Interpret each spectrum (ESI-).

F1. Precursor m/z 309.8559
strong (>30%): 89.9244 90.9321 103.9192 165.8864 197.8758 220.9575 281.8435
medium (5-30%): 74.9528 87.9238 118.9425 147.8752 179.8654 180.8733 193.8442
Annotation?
Likely inorganic or metal-containing ion. Confidence 0.80. Retention time: 1.7 min. Energy setting: 40.

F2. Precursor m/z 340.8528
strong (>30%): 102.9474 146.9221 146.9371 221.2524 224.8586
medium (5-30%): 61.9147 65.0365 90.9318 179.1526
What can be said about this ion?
Likely inorganic or metal-containing ion. Confidence 0.65. The spectrum may be mixed. Retention time: 1.7 min. Energy setting: 40.

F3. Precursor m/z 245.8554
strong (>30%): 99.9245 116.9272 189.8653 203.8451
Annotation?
Likely inorganic or metal-containing ion. Confidence 0.80. Retention time: 1.7 min. Energy setting: 40.

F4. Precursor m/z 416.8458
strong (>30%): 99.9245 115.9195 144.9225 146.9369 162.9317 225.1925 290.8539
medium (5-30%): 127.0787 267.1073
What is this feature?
Likely inorganic or metal-containing ion. Confidence 0.80. Retention time: 1.7 min. Energy setting: 40.

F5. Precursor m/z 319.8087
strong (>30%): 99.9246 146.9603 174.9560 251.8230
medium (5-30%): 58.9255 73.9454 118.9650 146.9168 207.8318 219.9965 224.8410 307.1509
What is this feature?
Likely inorganic or metal-containing ion. Confidence 0.80. Retention time: 1.7 min. Energy setting: 40.

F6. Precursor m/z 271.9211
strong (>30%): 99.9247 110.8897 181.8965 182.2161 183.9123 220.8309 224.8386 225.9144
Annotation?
Likely inorganic or metal-containing ion. Confidence 0.65. Retention time: 1.7 min. Energy setting: 40.

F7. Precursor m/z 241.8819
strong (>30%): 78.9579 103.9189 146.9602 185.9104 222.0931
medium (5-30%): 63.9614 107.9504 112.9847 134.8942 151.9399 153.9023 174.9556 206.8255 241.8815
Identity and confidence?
Likely inorganic or metal-containing ion. Confidence 0.80. Retention time: 1.7 min. Energy setting: 40.

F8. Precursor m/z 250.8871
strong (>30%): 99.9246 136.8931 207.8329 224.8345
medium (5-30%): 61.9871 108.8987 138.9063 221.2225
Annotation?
Likely inorganic or metal-containing ion. Confidence 0.80. The spectrum may be mixed. Retention time: 1.7 min. Energy setting: 40.

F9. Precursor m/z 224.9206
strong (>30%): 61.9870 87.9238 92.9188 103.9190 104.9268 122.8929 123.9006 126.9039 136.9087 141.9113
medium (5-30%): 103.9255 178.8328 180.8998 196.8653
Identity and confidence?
Likely inorganic or metal-containing ion. Confidence 0.80. The spectrum may be mixed. Retention time: 1.7 min. Energy setting: 40.

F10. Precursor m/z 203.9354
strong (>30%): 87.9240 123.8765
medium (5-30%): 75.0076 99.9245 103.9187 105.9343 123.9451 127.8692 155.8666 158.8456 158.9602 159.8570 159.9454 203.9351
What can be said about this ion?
Likely inorganic or metal-containing ion. Confidence 0.80. Retention time: 1.7 min. Energy setting: 40.

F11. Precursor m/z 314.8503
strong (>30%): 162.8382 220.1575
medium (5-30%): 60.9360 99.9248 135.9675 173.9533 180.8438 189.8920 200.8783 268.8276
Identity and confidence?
Likely inorganic or metal-containing ion. Confidence 0.65. The spectrum may be mixed. Retention time: 1.7 min. Energy setting: 40.

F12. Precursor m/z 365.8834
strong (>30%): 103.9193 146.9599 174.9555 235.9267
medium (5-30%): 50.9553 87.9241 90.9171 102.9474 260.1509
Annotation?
Likely inorganic or metal-containing ion. Confidence 0.80. Retention time: 1.7 min. Energy setting: 40.

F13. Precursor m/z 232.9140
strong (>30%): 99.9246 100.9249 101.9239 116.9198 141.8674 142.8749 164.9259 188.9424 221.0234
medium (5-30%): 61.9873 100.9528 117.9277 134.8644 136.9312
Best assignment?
Likely inorganic or metal-containing ion. Confidence 0.80. The spectrum may be mixed. Retention time: 1.7 min. Energy setting: 40.

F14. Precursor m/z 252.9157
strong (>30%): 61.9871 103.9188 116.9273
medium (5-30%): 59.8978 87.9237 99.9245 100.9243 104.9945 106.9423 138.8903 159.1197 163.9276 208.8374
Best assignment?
Likely inorganic or metal-containing ion. Confidence 0.80. Retention time: 1.7 min. Energy setting: 40.

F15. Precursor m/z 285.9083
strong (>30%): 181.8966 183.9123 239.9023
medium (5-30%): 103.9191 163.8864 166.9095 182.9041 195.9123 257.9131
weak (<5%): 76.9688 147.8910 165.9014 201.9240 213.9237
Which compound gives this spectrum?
Likely inorganic or metal-containing ion. Confidence 0.80. Retention time: 1.7 min. Energy setting: 40.

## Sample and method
Species: Edwardsiella tarda
MS platform: Agilent 6470A
Strain: ATCC 15947
Medium: M9 minimal medium
Treatment: exogenous L-arginine
Time: 5 h
Material: Bacterial cells
Run details: sample source: Wild-type
Data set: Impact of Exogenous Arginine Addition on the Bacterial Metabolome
